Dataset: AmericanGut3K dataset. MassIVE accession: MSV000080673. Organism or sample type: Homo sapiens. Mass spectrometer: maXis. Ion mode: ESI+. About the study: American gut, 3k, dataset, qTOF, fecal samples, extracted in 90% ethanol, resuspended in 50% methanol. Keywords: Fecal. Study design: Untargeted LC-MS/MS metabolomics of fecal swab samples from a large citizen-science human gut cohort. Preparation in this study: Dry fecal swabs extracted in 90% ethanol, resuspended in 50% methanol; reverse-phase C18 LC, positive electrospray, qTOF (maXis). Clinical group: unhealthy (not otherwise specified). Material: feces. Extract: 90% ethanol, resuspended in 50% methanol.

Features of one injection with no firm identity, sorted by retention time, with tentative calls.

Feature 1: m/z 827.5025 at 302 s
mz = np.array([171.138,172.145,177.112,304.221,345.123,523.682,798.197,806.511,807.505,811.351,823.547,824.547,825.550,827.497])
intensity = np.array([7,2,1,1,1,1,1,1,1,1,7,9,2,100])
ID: Best ion formula, uncertain: C38H76NaO17+. Another ion of the same compound would help confirm this.

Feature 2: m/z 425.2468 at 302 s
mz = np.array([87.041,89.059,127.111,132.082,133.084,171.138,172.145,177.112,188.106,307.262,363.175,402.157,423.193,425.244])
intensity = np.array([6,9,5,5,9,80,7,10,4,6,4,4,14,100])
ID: Low-mass fragments fit 171.138 C10H19O2+, 89.059 C4H9O2+. Formula: undetermined. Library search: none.

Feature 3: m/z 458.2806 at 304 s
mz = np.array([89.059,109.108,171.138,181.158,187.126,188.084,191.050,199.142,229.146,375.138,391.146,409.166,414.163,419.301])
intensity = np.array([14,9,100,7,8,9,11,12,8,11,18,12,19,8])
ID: Low-mass fragments fit 171.138 C10H19O2+, 89.059 C4H9O2+. Formula: undetermined. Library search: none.

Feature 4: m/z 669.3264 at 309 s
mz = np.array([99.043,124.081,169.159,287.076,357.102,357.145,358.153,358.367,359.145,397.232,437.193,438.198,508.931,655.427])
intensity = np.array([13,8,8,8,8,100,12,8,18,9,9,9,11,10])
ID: Low-mass fragments fit 169.159 C11H21O+. Formula: undetermined. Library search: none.

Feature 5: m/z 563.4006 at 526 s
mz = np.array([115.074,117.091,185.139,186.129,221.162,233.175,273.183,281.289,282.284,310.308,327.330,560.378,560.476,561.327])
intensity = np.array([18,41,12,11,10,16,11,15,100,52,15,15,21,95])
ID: Low-mass fragments fit 117.091 C6H13O2+. Formula: undetermined. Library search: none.

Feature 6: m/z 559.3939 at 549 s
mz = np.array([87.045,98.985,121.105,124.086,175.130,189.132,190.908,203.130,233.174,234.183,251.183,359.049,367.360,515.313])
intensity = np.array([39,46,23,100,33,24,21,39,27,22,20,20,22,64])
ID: Low-mass fragments fit 124.086 C6H10N3+, 87.045 C4H7O2+. Formula: undetermined. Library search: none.

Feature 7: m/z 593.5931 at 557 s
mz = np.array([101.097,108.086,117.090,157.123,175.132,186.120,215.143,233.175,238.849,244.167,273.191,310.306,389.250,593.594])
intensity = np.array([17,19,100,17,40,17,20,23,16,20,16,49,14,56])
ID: Low-mass fragments fit 157.123 C9H17O2+. Formula: undetermined. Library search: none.
